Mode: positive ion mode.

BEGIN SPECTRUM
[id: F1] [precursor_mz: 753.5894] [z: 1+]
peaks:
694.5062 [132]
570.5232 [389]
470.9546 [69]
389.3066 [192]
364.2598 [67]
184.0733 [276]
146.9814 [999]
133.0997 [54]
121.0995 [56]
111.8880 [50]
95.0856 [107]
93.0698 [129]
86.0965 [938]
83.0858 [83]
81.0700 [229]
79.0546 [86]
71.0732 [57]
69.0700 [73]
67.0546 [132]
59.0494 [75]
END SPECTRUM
A weak lead: SM 36:1;O2, C41H83N2O6P, [M+Na]+. Confidence 0.53. Observed at 501 s.
Fragment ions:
  146.9814 C2H5NaO4P+
  95.0856 C7H11+
  93.0698 C7H9+
  86.0965 C5H12N+
  83.0858 C6H11+
  81.0700 C6H9+
  79.0546 C6H7+
  69.0700 C5H9+
  67.0546 C5H7+
  59.0494 C3H7O+

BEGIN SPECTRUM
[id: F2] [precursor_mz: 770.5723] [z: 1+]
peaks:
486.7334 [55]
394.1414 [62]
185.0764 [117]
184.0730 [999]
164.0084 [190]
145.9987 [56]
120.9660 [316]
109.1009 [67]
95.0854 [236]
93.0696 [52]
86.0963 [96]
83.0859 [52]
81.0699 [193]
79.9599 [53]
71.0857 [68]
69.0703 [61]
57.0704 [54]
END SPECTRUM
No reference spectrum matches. No confident formula. Small ions: 109.1009 C8H13+, 95.0854 C7H11+, 93.0696 C7H9+, 86.0963 C5H12N+, 83.0859 C6H11+, 81.0699 C6H9+, 71.0857 C5H11+, 69.0703 C5H9+, 57.0704 C4H9+. Observed at 554 s.

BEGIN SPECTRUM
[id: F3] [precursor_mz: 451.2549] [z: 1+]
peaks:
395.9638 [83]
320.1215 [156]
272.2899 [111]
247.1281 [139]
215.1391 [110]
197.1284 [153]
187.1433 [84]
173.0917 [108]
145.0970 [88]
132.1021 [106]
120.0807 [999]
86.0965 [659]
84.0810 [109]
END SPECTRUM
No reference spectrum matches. No confident formula. Small ions: 173.0917 C7H13N2O3+, 145.0970 C6H13N2O2+, 132.1021 C6H14NO2+, 120.0807 C8H10N+, 86.0965 C5H12N+, 84.0810 C5H10N+. Commonly read as 120.0807 (phenylalanine immonium), 86.0965 (leucine or isoleucine immonium), though other structures fit. Observed at 167 s.

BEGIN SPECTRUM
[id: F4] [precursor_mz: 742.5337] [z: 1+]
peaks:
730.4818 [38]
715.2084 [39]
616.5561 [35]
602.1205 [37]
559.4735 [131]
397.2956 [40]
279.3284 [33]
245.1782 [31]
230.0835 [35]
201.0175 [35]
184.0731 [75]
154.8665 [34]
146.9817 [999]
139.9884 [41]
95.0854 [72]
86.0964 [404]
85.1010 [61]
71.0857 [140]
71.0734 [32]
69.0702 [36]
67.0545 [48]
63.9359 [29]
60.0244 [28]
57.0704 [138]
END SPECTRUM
Likely formula C39H78NO8P ([M+Na]+, ion C39H78NNaO8P+). Confidence 0.86. Observed at 501 s.
Fragment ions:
  559.4735 C36H63O4+
  146.9817 C2H5NaO4P+
  95.0854 C7H11+
  86.0964 C5H12N+
  85.1010 C6H13+
  71.0857 C5H11+
  67.0545 C5H7+
  57.0704 C4H9+

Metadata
Organism or sample type: Mus musculus
MS platform: Q Exactive
Preparation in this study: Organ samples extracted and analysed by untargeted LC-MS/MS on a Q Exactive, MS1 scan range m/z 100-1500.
Sample metadata: sex: female
Project: ABX 3D Mouse Plates 22-28
